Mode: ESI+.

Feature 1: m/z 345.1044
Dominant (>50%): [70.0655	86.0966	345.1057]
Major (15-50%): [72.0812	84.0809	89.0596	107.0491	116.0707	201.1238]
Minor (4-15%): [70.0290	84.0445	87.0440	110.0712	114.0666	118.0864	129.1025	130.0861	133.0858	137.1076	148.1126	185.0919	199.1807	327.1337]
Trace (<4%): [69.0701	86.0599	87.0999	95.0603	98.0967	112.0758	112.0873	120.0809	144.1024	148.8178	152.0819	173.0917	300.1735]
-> Fragments with one fitting formula: 148.1126 C10H14N+, 137.1076 C8H13N2+, 118.0864 C5H12NO2+, 116.0707 C5H10NO2+, 89.0596 C4H9O2+, 87.0440 C4H7O2+, 86.0966 C5H12N+, 84.0809 C5H10N+, 84.0445 C4H6NO+, 72.0812 C4H10N+, 70.0655 C4H8N+, 70.0290 C3H4NO+. Commonly read as 89.0596 (polyethylene glycol unit), 86.0966 (leucine or isoleucine immonium), 84.0809 (lysine or pipecolate immonium), though other structures fit. Tentative formulas, best first: C12H17N4O8+, score 0.28. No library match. Retention time: 1.6 min.

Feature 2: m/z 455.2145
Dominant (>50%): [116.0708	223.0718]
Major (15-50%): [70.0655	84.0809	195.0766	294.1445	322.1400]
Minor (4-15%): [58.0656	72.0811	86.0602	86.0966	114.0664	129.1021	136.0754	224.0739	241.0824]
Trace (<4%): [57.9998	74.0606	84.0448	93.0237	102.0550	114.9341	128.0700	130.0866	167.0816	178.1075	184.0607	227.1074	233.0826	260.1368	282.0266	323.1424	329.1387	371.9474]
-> Fragments with one fitting formula: 116.0708 C5H10NO2+, 86.0966 C5H12N+, 84.0809 C5H10N+, 72.0811 C4H10N+, 70.0655 C4H8N+. Commonly read as 84.0809 (lysine or pipecolate immonium), 70.0655 (proline immonium), though other structures fit. No confident formula. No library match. Retention time: 1.5 min.

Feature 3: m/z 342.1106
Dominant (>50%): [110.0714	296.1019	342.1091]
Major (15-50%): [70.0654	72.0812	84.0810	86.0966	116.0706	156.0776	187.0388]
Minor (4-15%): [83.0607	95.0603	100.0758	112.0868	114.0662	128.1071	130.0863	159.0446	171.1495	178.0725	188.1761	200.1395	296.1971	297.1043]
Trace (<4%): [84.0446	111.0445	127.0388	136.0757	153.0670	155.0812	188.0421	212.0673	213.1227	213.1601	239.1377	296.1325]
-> Likely formula C17H15N3O5 ([M+H]+, ion C17H16N3O5+). Retention time: 1.5 min.
Fragment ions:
- m/z 70.0654 C4H8N+
- m/z 83.0607 C4H7N2+
- m/z 84.0810 C5H10N+
- m/z 95.0603 C5H7N2+
- m/z 100.0758 C5H10NO+
- m/z 110.0714 C5H8N3+
- m/z 112.0868 C5H10N3+
- m/z 114.0662 C4H8N3O+
- m/z 116.0706 C5H10NO2+
- m/z 127.0388 C6H7O3+
- m/z 155.0812 C7H11N2O2+ (C10H5NO3 lost)
- m/z 156.0776 C6H10N3O2+ (C11H6O3 lost)
- m/z 159.0446 C10H7O2+ (C7H9N3O3 lost)
- m/z 178.0725 C9H10N2O2+•
- m/z 187.0388 C11H7O3+ (C6H9N3O2 lost)
- m/z 212.0673 C8H10N3O4+ (C9H6O lost)
- m/z 296.1019 C16H14N3O3+ (CH2O2 lost)
- m/z 342.1091 precursor

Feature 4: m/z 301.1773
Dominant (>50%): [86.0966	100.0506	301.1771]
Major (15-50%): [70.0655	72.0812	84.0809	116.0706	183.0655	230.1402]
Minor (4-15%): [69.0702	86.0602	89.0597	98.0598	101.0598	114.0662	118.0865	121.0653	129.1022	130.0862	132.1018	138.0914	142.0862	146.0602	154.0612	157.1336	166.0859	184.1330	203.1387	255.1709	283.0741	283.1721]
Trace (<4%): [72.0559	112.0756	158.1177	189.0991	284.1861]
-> Likely formula C14H24N2O5 ([M+H]+, ion C14H25N2O5+). Likely class: Carboxylic acids and derivatives. Retention time: 1.6 min.
Fragment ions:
- m/z 69.0702 C5H9+
- m/z 70.0655 C4H8N+
- m/z 72.0812 C4H10N+
- m/z 84.0809 C5H10N+
- m/z 86.0602 C4H8NO+
- m/z 86.0966 C5H12N+
- m/z 89.0597 C4H9O2+
- m/z 98.0598 C5H8NO+
- m/z 101.0598 C5H9O2+
- m/z 116.0706 C5H10NO2+ (C9H15NO3 lost)
- m/z 118.0865 C5H12NO2+ (C9H13NO3 lost)
- m/z 121.0653 C8H9O+ (C6H16N2O4 lost)
- m/z 129.1022 C6H13N2O+ (C8H12O4 lost)
- m/z 130.0862 C6H12NO2+ (C8H13NO3 lost)
- m/z 132.1018 C6H14NO2+ (C8H11NO3 lost)
- m/z 138.0914 C8H12NO+ (C6H13NO4 lost)
- m/z 142.0862 C7H12NO2+ (C7H13NO3 lost)
- m/z 146.0602 C9H8NO+ (C5H17NO4 lost)
- m/z 157.1336 C8H17N2O+ (C6H8O4 lost)
- m/z 166.0859 C9H12NO2+ (C5H13NO3 lost)
- m/z 183.0655 C9H11O4+ (C5H14N2O lost)
- m/z 184.1330 C10H18NO2+ (C4H7NO3 lost)
- m/z 203.1387 C9H19N2O3+ (C5H6O2 lost)
- m/z 230.1402 C11H20NO4+ (C3H5NO lost)
- m/z 255.1709 C13H23N2O3+ (CH2O2 lost)
- m/z 301.1771 precursor

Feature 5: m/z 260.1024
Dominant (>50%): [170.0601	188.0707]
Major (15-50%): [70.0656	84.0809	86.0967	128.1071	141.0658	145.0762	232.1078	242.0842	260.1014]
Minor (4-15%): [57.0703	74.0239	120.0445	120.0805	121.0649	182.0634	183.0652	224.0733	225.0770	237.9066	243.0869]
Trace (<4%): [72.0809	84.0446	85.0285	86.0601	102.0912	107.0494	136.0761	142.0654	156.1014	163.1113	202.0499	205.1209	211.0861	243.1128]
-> Composition C13H14N3O3+; not identified further. This scan alone may not settle the call. Retention time: 1.5 min.
Fragment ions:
- m/z 57.0703 C4H9+
- m/z 70.0656 C4H8N+ (C9H6N2O3 lost)
- m/z 74.0239 C2H4NO2+ (C11H10N2O lost)
- m/z 84.0809 C5H10N+ (C8H4N2O3 lost)
- m/z 120.0445 C7H6NO+ (C6H8N2O2 lost)
- m/z 120.0805 C8H10N+ (C5H4N2O3 lost)
- m/z 121.0649 C8H9O+ (C5H5N3O2 lost)
- m/z 141.0658 C6H9N2O2+ (C7H5NO lost)
- m/z 145.0762 C9H9N2+ (C4H5NO3 lost)
- m/z 170.0601 C11H8NO+ (C2H6N2O2 lost)
- m/z 188.0707 C11H10NO2+ (C2H4N2O lost)
- m/z 232.1078 C12H14N3O2+ (CO lost)
- m/z 260.1014 precursor

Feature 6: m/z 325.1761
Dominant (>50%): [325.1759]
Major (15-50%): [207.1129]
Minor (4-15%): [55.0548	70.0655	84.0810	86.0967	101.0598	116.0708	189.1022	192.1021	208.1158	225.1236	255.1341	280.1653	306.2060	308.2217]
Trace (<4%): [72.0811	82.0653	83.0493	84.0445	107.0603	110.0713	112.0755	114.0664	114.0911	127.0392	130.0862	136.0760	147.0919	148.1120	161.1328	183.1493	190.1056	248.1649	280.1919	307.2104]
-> Ion formula probably C16H25N2O5+. The call may need more than this one scan. Retention time: 1.6 min.
Fragment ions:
- m/z 55.0548 C4H7+
- m/z 70.0655 C4H8N+
- m/z 72.0811 C4H10N+
- m/z 83.0493 C5H7O+
- m/z 84.0810 C5H10N+
- m/z 86.0967 C5H12N+
- m/z 101.0598 C5H9O2+
- m/z 116.0708 C5H10NO2+
- m/z 130.0862 C6H12NO2+ (C10H13NO3 lost)
- m/z 148.1120 C10H14N+ (C6H11NO5 lost)
- m/z 189.1022 C11H13N2O+ (C5H12O4 lost)
- m/z 192.1021 C11H14NO2+ (C5H11NO3 lost)
- m/z 207.1129 C11H15N2O2+ (C5H10O3 lost)
- m/z 225.1236 C11H17N2O3+ (C5H8O2 lost)
- m/z 248.1649 C15H22NO2+ (CH3NO3 lost)
- m/z 255.1341 C12H19N2O4+ (C4H6O lost)
- m/z 325.1759 precursor

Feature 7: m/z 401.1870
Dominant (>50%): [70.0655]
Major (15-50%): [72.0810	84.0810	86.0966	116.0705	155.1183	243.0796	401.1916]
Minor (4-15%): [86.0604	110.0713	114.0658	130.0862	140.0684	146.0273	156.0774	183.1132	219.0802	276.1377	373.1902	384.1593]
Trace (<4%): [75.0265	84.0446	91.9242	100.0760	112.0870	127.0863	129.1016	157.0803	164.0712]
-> Fragments with one fitting formula: 116.0705 C5H10NO2+, 86.0966 C5H12N+, 84.0810 C5H10N+, 72.0810 C4H10N+, 70.0655 C4H8N+. Commonly read as 86.0966 (leucine or isoleucine immonium), 84.0810 (lysine or pipecolate immonium), 70.0655 (proline immonium), though other structures fit. Tentative formulas, best first: C17H29N4O5S+, score 0.12. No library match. Retention time: 1.5 min.

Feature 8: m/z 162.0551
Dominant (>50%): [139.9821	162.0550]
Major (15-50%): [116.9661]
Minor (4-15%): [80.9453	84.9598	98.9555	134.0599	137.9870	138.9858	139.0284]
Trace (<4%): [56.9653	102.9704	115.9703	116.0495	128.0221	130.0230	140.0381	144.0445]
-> Ion formula probably C9H8NO2+. May be an in-source fragment. Some main peaks are unassigned, so the spectrum may be mixed. Retention time: 1.5 min.

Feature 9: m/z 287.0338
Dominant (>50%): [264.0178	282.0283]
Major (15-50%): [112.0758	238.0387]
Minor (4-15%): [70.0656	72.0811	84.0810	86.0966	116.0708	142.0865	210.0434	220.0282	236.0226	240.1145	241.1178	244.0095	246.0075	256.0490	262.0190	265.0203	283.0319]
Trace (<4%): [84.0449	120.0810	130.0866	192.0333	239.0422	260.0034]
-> Fragments with one fitting formula: 86.0966 C5H12N+, 84.0810 C5H10N+, 72.0811 C4H10N+, 70.0656 C4H8N+. No confident formula. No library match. Retention time: 1.6 min.

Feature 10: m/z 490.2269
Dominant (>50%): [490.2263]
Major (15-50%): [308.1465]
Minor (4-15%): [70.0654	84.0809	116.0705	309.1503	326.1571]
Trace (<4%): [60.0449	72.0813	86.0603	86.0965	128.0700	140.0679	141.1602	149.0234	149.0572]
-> Composition C22H36NO11+; not identified further. Likely class: Prenol lipids. This scan alone may not settle the call. Retention time: 1.5 min.
Candidates, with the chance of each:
- C=CC1C(OC2OC(CO)C(O)C(O)C2O)OC=C(C(=O)OC)C1CC(=O)OCC[N+](C)(C)C as [M]+ (in silico) (0.12)
- C=C(C)CCOC(=O)CC1C(C(=O)OC)=COC(OC2OC(CO)C(O)C(O)C2O)C1=CC as [M+NH4]+ (0.11)
- other (0.77)
Fragment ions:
- m/z 60.0449 C2H6NO+
- m/z 70.0654 C4H8N+
- m/z 72.0813 C4H10N+
- m/z 84.0809 C5H10N+
- m/z 86.0603 C4H8NO+
- m/z 86.0965 C5H12N+
- m/z 116.0705 C5H10NO2+
- m/z 128.0700 C6H10NO2+
- m/z 149.0234 C8H5O3+
- m/z 490.2263 precursor

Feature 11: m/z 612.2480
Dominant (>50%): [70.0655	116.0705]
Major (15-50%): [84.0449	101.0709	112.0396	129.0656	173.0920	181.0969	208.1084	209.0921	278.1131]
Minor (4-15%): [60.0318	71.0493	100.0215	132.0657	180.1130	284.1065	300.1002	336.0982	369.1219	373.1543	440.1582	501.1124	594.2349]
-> Likely formula C25H37N7O9S ([M+H]+, ion C25H38N7O9S+). Retention time: 1.5 min.
Fragment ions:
- m/z 70.0655 C4H8N+
- m/z 71.0493 C4H7O+
- m/z 84.0449 C4H6NO+
- m/z 100.0215 C4H6NS+
- m/z 101.0709 C4H9N2O+
- m/z 112.0396 C5H6NO2+
- m/z 116.0705 C5H10NO2+
- m/z 129.0656 C5H9N2O2+
- m/z 132.0657 C5H10NO3+
- m/z 173.0920 C7H13N2O3+
- m/z 180.1130 C9H14N3O+
- m/z 181.0969 C9H13N2O2+
- m/z 208.1084 C10H14N3O2+
- m/z 209.0921 C10H13N2O3+
- m/z 594.2349 C25H36N7O8S+ (H2O lost)

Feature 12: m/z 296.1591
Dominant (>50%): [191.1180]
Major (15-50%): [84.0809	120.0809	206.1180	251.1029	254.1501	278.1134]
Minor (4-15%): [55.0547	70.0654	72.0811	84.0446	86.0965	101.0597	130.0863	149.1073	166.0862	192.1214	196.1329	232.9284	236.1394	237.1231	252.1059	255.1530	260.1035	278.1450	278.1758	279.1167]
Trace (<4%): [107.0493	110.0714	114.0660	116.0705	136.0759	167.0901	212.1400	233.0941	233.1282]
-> Likely formula C14H18N2O4 ([M+NH4]+, ion C14H22N3O4+). This scan alone may not settle the call. Retention time: 1.5 min.
Fragment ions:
- m/z 55.0547 C4H7+
- m/z 70.0654 C4H8N+
- m/z 72.0811 C4H10N+
- m/z 84.0446 C4H6NO+
- m/z 84.0809 C5H10N+
- m/z 86.0965 C5H12N+
- m/z 101.0597 C5H9O2+ (C9H13N3O2 lost)
- m/z 120.0809 C8H10N+ (C6H12N2O4 lost)
- m/z 130.0863 C6H12NO2+ (C8H10N2O2 lost)
- m/z 149.1073 C9H13N2+ (C5H9NO4 lost)
- m/z 166.0862 C9H12NO2+ (C5H10N2O2 lost)
- m/z 191.1180 C11H15N2O+ (C3H7NO3 lost)
- m/z 196.1329 C11H18NO2+ (C3H4N2O2 lost)
- m/z 206.1180 C12H16NO2+ (C2H6N2O2 lost)
- m/z 236.1394 C12H18N3O2+ (C2H4O2 lost)
- m/z 237.1231 C12H17N2O3+ (C2H5NO lost)
- m/z 251.1029 C12H15N2O4+ (C2H7N lost)
- m/z 254.1501 C12H20N3O3+ (C2H2O lost)

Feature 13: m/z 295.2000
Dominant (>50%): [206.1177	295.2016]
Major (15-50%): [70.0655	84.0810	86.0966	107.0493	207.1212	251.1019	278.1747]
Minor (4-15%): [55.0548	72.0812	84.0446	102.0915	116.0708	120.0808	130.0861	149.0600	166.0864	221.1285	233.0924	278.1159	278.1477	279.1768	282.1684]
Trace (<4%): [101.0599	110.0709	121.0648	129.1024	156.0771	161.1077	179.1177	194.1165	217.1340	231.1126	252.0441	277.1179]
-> Ion formula probably C16H27N2O3+. Retention time: 1.5 min.
Fragment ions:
- m/z 55.0548 C4H7+
- m/z 70.0655 C4H8N+
- m/z 72.0812 C4H10N+
- m/z 84.0446 C4H6NO+
- m/z 84.0810 C5H10N+
- m/z 86.0966 C5H12N+
- m/z 102.0915 C5H12NO+ (C11H15NO2 lost)
- m/z 107.0493 C7H7O+ (C9H20N2O2 lost)
- m/z 116.0708 C5H10NO2+ (C11H17NO lost)
- m/z 120.0808 C8H10N+ (C8H17NO3 lost)
- m/z 130.0861 C6H12NO2+ (C10H15NO lost)
- m/z 149.0600 C9H9O2+ (C7H18N2O lost)
- m/z 166.0864 C9H12NO2+ (C7H15NO lost)
- m/z 206.1177 C12H16NO2+ (C4H11NO lost)
- m/z 221.1285 C12H17N2O2+ (C4H10O lost)
- m/z 278.1747 C16H24NO3+ (NH3 lost)
- m/z 295.2016 precursor

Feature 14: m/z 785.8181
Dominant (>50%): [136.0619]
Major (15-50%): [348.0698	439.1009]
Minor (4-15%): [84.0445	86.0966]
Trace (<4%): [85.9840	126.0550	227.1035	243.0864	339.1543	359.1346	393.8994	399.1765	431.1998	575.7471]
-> Fragments with one fitting formula: 86.0966 C5H12N+, 84.0445 C4H6NO+. No confident formula. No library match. Retention time: 1.6 min.

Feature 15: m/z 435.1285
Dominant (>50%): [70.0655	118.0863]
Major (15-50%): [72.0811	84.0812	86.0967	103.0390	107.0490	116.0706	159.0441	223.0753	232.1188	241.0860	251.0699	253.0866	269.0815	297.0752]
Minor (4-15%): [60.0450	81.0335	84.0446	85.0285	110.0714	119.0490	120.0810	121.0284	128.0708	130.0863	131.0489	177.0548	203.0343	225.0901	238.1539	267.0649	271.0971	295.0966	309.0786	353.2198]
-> Fragments with one fitting formula: 120.0810 C8H10N+, 118.0863 C5H12NO2+, 116.0706 C5H10NO2+, 103.0390 C4H7O3+, 86.0967 C5H12N+, 85.0285 C4H5O2+, 84.0812 C5H10N+, 84.0446 C4H6NO+, 72.0811 C4H10N+, 70.0655 C4H8N+, 60.0450 C2H6NO+. Commonly read as 86.0967 (leucine or isoleucine immonium), 84.0812 (lysine or pipecolate immonium), 70.0655 (proline immonium), though other structures fit. No confident formula. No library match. Retention time: 1.6 min.

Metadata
Source: Mus musculus
Instrument: Q Exactive
Study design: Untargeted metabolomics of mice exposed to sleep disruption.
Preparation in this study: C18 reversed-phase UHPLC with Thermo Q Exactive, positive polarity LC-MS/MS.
Treatment: sleep disruption (group not specified)
Method: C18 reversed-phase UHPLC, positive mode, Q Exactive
Strain: C57BL/6N
Dataset: ONR MouseStudy
Tags: Sleep disruption
MassIVE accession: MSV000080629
